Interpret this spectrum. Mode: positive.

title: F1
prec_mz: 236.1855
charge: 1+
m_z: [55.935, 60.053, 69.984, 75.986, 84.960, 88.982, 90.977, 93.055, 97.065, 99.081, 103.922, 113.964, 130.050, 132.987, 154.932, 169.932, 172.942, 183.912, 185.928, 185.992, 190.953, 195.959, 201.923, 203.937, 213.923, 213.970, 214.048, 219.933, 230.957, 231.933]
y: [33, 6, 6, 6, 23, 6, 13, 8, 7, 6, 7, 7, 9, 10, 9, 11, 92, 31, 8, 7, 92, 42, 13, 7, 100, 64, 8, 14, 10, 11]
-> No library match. No formula scored well. Small ions: 93.055 C3H9O3+. RT = 67 s
